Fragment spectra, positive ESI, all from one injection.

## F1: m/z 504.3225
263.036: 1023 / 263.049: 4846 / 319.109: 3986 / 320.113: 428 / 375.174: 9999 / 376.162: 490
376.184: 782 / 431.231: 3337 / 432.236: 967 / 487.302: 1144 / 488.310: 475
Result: Tentatively CC(C)(C)c1cc2c(c(C(C)(C)C)c1)OP(=O)(O)Oc1c(cc(C(C)(C)C)cc1C(C)(C)C)C2 (C29H43O4P, [M+NH4]+). Observed at 110 s. CE 20.
Structure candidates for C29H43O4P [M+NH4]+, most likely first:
- CC(C)(C)c1cc2c(c(C(C)(C)C)c1)OP(=O)(O)Oc1c(cc(C(C)(C)C)cc1C(C)(C)C)C2 0.61
- not listed 0.39
Assigned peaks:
- 319.109 C17H20O4P+
- 375.174 C21H28O4P+
- 431.231 C25H36O4P+

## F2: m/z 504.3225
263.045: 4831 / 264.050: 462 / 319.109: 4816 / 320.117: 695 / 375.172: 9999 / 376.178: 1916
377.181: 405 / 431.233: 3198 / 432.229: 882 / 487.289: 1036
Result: Tentatively CC(C)(C)c1cc2c(c(C(C)(C)C)c1)OP(=O)(O)Oc1c(cc(C(C)(C)C)cc1C(C)(C)C)C2 (C29H43O4P, [M+NH4]+). Observed at 111 s. CE 20.
Structure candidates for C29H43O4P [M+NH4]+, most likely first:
- CC(C)(C)c1cc2c(c(C(C)(C)C)c1)OP(=O)(O)Oc1c(cc(C(C)(C)C)cc1C(C)(C)C)C2 0.61
- not listed 0.39
Assigned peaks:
- 263.045 C13H12O4P+
- 319.109 C17H20O4P+
- 375.172 C21H28O4P+
- 431.233 C25H36O4P+
- 432.229 C24H35NO4P+

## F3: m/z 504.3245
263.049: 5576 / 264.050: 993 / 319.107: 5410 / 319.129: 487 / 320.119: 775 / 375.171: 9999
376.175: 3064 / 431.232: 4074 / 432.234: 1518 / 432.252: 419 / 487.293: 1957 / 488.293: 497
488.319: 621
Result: Tentatively CC(C)(C)c1cc2c(c(C(C)(C)C)c1)OP(=O)(O)Oc1c(cc(C(C)(C)C)cc1C(C)(C)C)C2 (C29H43O4P, [M+NH4]+). Observed at 111 s. CE 20.
Structure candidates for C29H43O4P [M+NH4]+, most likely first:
- CC(C)(C)c1cc2c(c(C(C)(C)C)c1)OP(=O)(O)Oc1c(cc(C(C)(C)C)cc1C(C)(C)C)C2 0.60
- not listed 0.40
Assigned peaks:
- 319.107 C17H20O4P+
- 375.171 C21H28O4P+
- 431.232 C25H36O4P+

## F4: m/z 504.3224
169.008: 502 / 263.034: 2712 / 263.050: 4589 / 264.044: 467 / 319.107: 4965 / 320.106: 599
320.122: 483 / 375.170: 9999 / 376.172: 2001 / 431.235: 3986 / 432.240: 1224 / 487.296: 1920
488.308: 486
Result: Tentatively CC(C)(C)c1cc2c(c(C(C)(C)C)c1)OP(=O)(O)Oc1c(cc(C(C)(C)C)cc1C(C)(C)C)C2 (C29H43O4P, [M+NH4]+). Observed at 112 s. CE 20.
Structure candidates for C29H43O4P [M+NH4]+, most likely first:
- CC(C)(C)c1cc2c(c(C(C)(C)C)c1)OP(=O)(O)Oc1c(cc(C(C)(C)C)cc1C(C)(C)C)C2 0.60
- not listed 0.40
Assigned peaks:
- 319.107 C17H20O4P+
- 320.106 C16H19NO4P+
- 375.170 C21H28O4P+
- 431.235 C25H36O4P+
- 487.296 C29H44O4P+

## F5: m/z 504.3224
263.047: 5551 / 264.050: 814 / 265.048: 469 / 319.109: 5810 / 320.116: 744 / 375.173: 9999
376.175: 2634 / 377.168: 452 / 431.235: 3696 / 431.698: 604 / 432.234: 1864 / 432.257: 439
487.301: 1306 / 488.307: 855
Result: Tentatively CC(C)(C)c1cc2c(c(C(C)(C)C)c1)OP(=O)(O)Oc1c(cc(C(C)(C)C)cc1C(C)(C)C)C2 (C29H43O4P, [M+NH4]+). Observed at 112 s. CE 20.
Structure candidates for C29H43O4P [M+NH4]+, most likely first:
- CC(C)(C)c1cc2c(c(C(C)(C)C)c1)OP(=O)(O)Oc1c(cc(C(C)(C)C)cc1C(C)(C)C)C2 0.60
- not listed 0.40
Assigned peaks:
- 319.109 C17H20O4P+
- 375.173 C21H28O4P+
- 431.235 C25H36O4P+
- 487.301 C29H44O4P+

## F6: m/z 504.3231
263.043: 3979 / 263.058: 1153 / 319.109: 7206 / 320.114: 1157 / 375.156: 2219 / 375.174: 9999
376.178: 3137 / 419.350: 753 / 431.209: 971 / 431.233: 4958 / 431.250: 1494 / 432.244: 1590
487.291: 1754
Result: Tentative composition C29H47NO4P+. Observed at 113 s. CE 20.
Structure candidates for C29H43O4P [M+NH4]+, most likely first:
- CC(C)(C)c1cc2c(c(C(C)(C)C)c1)OP(=O)(O)Oc1c(cc(C(C)(C)C)cc1C(C)(C)C)C2 0.49
- not listed 0.51
Assigned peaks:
- 319.109 C17H20O4P+
- 375.174 C21H28O4P+
- 431.233 C25H36O4P+
- 432.244 C25H37O4P+•

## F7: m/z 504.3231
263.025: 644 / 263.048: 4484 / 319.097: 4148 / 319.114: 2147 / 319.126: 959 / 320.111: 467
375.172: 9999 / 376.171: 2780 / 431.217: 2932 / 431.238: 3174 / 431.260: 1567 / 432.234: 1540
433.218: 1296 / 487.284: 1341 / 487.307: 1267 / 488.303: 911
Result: Tentative composition C29H47NO4P+. A better scan would help confirm this. Observed at 113 s. CE 20.

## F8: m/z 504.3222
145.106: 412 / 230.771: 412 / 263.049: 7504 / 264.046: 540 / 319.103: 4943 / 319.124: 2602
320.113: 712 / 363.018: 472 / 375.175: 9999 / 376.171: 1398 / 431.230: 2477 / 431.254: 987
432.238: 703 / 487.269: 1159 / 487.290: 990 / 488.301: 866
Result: Tentative composition C29H47NO4P+. A better scan would help confirm this. Observed at 114 s. CE 20.

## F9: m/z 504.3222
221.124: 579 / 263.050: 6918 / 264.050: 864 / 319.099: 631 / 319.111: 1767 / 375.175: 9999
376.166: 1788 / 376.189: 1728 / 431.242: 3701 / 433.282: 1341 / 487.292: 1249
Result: Tentative composition C29H47NO4P+. A better scan would help confirm this. Observed at 114 s. CE 20.

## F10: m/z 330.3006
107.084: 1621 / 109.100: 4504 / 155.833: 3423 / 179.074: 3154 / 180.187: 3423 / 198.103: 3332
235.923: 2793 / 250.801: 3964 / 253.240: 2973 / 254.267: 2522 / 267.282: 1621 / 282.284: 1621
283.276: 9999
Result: Tentative composition C19H40NO3+. A better scan would help confirm this. Some main peaks are unassigned, so the spectrum may be mixed. Observed at 114 s. CE 20.

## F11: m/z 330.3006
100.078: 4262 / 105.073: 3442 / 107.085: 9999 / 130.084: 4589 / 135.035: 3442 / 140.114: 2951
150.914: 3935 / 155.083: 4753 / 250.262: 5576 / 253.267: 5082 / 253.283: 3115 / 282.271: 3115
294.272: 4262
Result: Tentative composition C19H40NO3+. A better scan would help confirm this. Some main peaks are unassigned, so the spectrum may be mixed. Observed at 115 s. CE 20.

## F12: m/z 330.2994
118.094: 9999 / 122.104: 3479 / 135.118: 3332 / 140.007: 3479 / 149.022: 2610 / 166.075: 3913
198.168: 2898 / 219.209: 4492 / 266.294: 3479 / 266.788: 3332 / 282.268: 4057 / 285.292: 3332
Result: Tentative composition C19H40NO3+. Some main peaks are unassigned, so the spectrum may be mixed. Observed at 115 s. CE 20.

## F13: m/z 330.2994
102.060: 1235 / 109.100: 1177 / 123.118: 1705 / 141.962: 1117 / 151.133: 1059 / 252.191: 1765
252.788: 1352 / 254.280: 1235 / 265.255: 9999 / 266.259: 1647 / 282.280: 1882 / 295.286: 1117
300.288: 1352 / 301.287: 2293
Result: Tentative composition C19H40NO3+. A better scan would help confirm this. Some main peaks are unassigned, so the spectrum may be mixed. Observed at 115 s. CE 20.

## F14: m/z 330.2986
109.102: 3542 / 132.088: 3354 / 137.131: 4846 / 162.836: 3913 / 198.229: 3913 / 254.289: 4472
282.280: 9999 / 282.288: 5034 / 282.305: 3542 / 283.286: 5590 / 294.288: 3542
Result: Tentative composition C19H40NO3+. Some main peaks are unassigned, so the spectrum may be mixed. Observed at 117 s. CE 20.

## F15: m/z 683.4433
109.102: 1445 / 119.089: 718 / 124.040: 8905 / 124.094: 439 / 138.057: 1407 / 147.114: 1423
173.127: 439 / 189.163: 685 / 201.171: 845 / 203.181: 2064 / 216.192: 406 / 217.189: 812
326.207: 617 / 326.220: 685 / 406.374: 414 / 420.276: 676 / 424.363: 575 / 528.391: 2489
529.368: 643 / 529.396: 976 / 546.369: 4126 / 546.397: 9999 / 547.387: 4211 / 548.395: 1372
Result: Small ions: 124.040 C6H6NO2+, 109.102 C8H13+. Observed at 126 s. CE 20.

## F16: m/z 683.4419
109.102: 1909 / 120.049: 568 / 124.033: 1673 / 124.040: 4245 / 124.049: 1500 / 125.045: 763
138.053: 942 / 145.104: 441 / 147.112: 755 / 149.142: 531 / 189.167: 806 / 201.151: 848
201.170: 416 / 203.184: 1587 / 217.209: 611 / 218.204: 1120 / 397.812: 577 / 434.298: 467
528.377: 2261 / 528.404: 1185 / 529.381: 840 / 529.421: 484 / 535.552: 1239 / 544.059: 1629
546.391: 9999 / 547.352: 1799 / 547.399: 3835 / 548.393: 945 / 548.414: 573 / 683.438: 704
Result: Small ions: 147.112 C6H15N2O2+, 124.040 C6H6NO2+, 109.102 C8H13+. Observed at 127 s. CE 20.

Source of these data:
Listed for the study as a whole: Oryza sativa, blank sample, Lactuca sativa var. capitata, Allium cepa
Instrument: Waters Xevo G2 Q-Tof
Sample metadata: tissue: seed; organism: Cucurbita maxima
Dataset: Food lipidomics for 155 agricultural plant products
